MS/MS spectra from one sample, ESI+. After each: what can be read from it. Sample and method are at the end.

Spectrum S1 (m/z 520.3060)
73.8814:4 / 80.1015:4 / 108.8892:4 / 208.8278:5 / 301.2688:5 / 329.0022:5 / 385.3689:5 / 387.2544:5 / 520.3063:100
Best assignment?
The ion is C27H47NNaO5S+. This ion alone may not settle the call. tR 275 s.

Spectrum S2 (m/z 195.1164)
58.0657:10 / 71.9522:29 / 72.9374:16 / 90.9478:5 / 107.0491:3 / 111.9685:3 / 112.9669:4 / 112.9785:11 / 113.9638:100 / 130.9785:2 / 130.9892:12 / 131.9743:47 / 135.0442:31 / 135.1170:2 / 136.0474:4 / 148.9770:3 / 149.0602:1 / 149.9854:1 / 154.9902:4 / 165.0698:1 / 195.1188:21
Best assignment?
Tentative composition C15H15+. This ion alone may not settle the call. Much of the strong signal is not assigned to this ion. tR 278 s.

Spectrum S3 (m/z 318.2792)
58.0656:13 C3H8N+ / 81.0700:4 C6H9+ / 91.0543:47 C7H7+ / 95.0855:7 C7H11+ / 105.0699:4 C8H9+ / 107.0856:8 C8H11+ / 109.1013:13 C8H13+ / 121.1010:8 C9H13+ / 123.0803:3 C8H11O+ / 123.1170:4 C9H15+ / 131.0857:4 C10H11+ / 133.1010:6 C10H13+ / 135.1170:4 C10H15+ / 145.1010:3 C11H13+ / 147.1167:14 C11H15+ / 149.0964:2 C10H13O+ / 151.1120:3 C10H15O+ / 159.1167:7 C12H15+ / 171.1174:3 C13H15+ / 173.1330:2 C13H17+ / 189.1271:3 C13H17O+ / 193.1225:12 / 194.1255:3 / 195.1007:3 / 226.2172:27 C14H28NO+ (loss of C7H8) / 231.1751:3 C16H23O+ (loss of C5H13N) / 253.1946:7 / 254.1992:4 / 255.2103:9 C19H27+ (loss of C2H9NO) / 271.2029:4 / 273.2215:15 C19H29O+ (loss of C2H7N) / 277.1801:13 / 299.2007:7 / 300.2039:3 / 301.2152:11 / 318.2790:100 C21H36NO+ (precursor)
Best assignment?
Likely formula C21H36NO ([M]+, ion C21H36NO+). tR 275 s.
Candidates for C21H36NO [M]+, with the chance of each: CC(=O)CCCCCCCCCC[N+](C)(C)Cc1ccccc1 (in silico): 25%; not listed: 75%

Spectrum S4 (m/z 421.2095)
54.0816:2 / 55.8964:3 / 79.8750:3 / 81.0699:3 / 88.0755:3 / 112.1458:4 / 135.1165:4 / 140.1748:3 / 142.0630:3 / 157.1021:3 / 199.1487:4 / 291.2072:3 / 315.1678:100 C16H24N2NaO3+ / 316.1706:4 / 332.3965:4 / 413.8010:3 / 421.2098:71 C23H30N2NaO4+ (precursor)
Which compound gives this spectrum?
Tentative composition C23H30N2NaO4+. tR 276 s.

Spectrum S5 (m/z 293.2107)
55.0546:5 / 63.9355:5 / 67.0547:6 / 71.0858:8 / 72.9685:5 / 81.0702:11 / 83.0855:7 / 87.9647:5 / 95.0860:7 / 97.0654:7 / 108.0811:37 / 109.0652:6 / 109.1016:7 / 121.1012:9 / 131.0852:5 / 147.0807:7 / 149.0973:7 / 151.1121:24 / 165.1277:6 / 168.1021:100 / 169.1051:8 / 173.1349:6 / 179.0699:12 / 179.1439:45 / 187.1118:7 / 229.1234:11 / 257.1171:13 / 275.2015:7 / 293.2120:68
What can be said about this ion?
Tentative composition C18H29O3+. Much of the strong signal is not assigned to this ion. tR 274 s.

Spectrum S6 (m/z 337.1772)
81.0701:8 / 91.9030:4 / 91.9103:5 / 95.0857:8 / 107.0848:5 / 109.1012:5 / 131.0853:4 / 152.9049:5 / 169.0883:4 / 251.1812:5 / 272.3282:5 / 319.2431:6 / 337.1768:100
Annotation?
Tentative composition C20H26NaO3+. This scan alone may not settle the call. tR 276 s.

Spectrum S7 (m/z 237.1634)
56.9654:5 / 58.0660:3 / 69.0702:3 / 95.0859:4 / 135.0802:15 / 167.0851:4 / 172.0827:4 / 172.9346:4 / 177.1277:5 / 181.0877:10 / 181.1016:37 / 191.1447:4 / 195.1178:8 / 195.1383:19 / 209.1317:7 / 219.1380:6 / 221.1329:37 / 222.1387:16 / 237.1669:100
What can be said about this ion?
Losses from the precursor: C2H4 to 209.1317, C3H6 to 195.1178, C4H8 to 181.1016. Low-mass fragments fit 95.0859 C7H11+, 69.0702 C5H9+. No formula scored well. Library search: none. tR 277 s.

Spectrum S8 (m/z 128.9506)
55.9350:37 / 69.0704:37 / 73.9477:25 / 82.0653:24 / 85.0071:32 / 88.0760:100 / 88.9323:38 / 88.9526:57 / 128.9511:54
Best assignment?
Probably not a sample metabolite as such: iron adduct ion, FeC2H3NO2+. This scan alone may not settle the call. tR 285 s.

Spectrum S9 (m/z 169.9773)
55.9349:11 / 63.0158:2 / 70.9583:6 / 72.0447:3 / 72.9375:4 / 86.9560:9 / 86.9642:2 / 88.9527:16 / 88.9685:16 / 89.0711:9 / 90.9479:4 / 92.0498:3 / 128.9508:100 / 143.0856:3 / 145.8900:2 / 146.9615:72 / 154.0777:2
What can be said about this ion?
Reads as inorganic or metal-containing ion. tR 279 s.

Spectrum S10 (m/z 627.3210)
83.0860:7 C6H11+ / 91.9112:1 / 108.0812:10 C7H10N+ / 126.0913:15 C7H12NO+ / 150.0916:100 C9H12NO+ / 151.0953:3 / 159.9230:2 / 166.0688:20 C9H12NS+ / 168.0477:19 C8H10NOS+ / 168.1022:18 C9H14NO2+ / 180.1025:6 C10H14NO2+ / 210.0587:19 C10H12NO2S+ / 233.1658:11 C14H21N2O+ / 263.0983:2 / 275.1754:74 C16H23N2O2+ / 276.1800:3 / 291.1541:7 C16H23N2OS+ / 293.1853:24 C16H25N2O3+ / 335.1435:17 / 401.2089:2
Annotation?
Tentative composition C33H47N4O6S+. tR 278 s.

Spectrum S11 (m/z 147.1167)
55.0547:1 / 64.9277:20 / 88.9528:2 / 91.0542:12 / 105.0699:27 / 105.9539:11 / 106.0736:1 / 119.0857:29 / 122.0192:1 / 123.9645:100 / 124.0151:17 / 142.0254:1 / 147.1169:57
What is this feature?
Tentative composition C11H15+. Much of the strong signal is not assigned to this ion. tR 276 s.

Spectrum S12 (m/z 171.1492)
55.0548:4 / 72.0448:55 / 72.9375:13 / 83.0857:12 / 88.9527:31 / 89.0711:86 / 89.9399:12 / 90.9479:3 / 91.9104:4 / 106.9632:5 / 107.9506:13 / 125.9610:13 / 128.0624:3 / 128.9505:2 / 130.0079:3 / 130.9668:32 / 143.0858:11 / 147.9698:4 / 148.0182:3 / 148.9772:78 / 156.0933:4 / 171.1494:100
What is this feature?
Tentatively 3-Cyclohexyl-1,1-dimethylurea, CN(C)C(=O)NC1CCCCC1 (C9H18N2O, [M+H]+). tR 282 s.

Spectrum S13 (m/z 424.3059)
95.0856:5 C7H11+ / 105.0700:4 / 107.0855:4 C8H11+ / 119.0857:5 C9H11+ / 121.1010:4 / 123.0807:4 C8H11O+ / 125.0957:3 / 133.1006:3 / 145.1017:10 C11H13+ / 147.1171:5 C11H15+ / 149.0968:3 / 157.1011:4 C12H13+ / 159.1169:11 C12H15+ / 199.1485:4 / 211.1485:13 C16H19+ / 223.1493:4 / 225.1645:4 / 227.1434:4 / 229.1590:14 C16H21O+ / 243.1744:5 / 245.1531:5 / 253.1595:3 / 271.1702:6 / 277.1947:4 / 293.1904:13 C21H25O+ / 311.2002:3 / 317.2262:4 / 335.2370:45 C24H31O+ (loss of H11NO4) / 336.2420:5 / 353.2041:5 / 353.2481:100 C24H33O2+ (loss of H9NO3) / 354.2516:13 / 371.2112:4 / 371.2587:97 C24H35O3+ (loss of 2 H2O + NH3) / 372.2617:14 / 424.3064:17 C24H42NO5+ (precursor)
Which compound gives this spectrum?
Likely 3-Dehydrocholic acid, CC(CCC(=O)O)C1CCC2C3C(O)CC4CC(=O)CCC4(C)C3CC(O)C12C or a close isomer (C24H38O5, [M+NH4]+). Class: Steroids and steroid derivatives. tR 278 s.
Candidates for C24H38O5 [M+NH4]+, with the chance of each: 3-Dehydrocholic acid, CC(CCC(=O)O)C1CCC2C3C(O)CC4CC(=O)CCC4(C)C3CC(O)C12C: 38%; not listed: 62%

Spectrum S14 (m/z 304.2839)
69.0705:4 C5H9+ / 95.0863:4 C7H11+ / 102.0919:6 C5H12NO+ / 109.1017:6 C8H13+ / 118.0864:29 C5H12NO2+ / 126.8271:4 / 146.1172:29 C7H16NO2+ / 159.1184:4 / 164.0136:5 / 180.1024:48 / 241.1967:5 / 304.2838:100 C17H38NO3+ (precursor)
What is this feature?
Likely formula C17H37NO3 ([M+H]+, ion C17H38NO3+). This scan alone may not settle the call. tR 281 s.
Candidates for C17H37NO3 [M+H]+, with the chance of each: 2-[3-decoxypropyl(2-hydroxyethyl)amino]ethanol, CCCCCCCCCCOCCCN(CCO)CCO: 29%; 2-[2-hydroxyethyl-[3-(8-methylnonoxy)propyl]amino]ethanol, CC(C)CCCCCCCOCCCN(CCO)CCO: 8%; not listed: 63%

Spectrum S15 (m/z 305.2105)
56.9195:6 / 68.9490:5 / 69.0702:6 C5H9+ / 81.0700:10 C6H9+ / 83.0858:9 C6H11+ / 90.9774:8 / 95.0854:25 C7H11+ / 102.0914:10 / 105.0702:11 C8H9+ / 107.0855:15 C8H11+ / 109.1016:10 C8H13+ / 118.0864:67 / 121.1012:16 C9H13+ / 125.0967:16 C8H13O+ / 126.0922:7 / 133.1014:13 C10H13+ / 135.1171:29 C10H15+ / 146.1178:47 / 147.1179:14 C11H15+ / 149.1326:57 C11H17+ / 167.9942:8 / 173.1322:8 C13H17+ / 180.1021:100 / 185.1333:7 C14H17+ / 211.1512:7 / 229.1954:43 C17H25+ (loss of C2H4O3) / 241.1948:10 C18H25+ (loss of CH2O2 + H2O) / 305.2108:66 C19H29O3+ (precursor)
Identity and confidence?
The ion is C19H29O3+. This scan alone may not settle the call. tR 279 s.

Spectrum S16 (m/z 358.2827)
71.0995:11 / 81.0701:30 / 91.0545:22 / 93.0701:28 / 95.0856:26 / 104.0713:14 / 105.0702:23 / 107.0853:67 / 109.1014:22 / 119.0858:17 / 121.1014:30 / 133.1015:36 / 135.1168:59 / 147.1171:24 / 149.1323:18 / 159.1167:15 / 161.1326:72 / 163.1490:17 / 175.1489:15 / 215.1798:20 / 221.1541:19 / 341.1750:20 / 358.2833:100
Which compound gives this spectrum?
Low-mass fragments fit 163.1490 C12H19+, 161.1326 C12H17+, 149.1323 C11H17+, 147.1171 C11H15+, 135.1168 C10H15+, 133.1015 C10H13+, 121.1014 C9H13+, 119.0858 C9H11+, 109.1014 C8H13+, 107.0853 C8H11+, 105.0702 C8H9+, 104.0713 C4H10NO2+, 95.0856 C7H11+, 93.0701 C7H9+, 91.0545 C7H7+, 81.0701 C6H9+. Possible markers: 91.0545 (benzyl or tropylium). No formula scored well. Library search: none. tR 285 s.

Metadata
Organism: Rattus norvegicus
Mass spectrometer: Q Exactive
Preparation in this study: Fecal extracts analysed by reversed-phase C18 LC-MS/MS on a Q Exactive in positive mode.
Run details: setting: normal light-dark cycle; treatment: prebiotic diet; material: feces
Study: ONR Primary - Rat - fecal
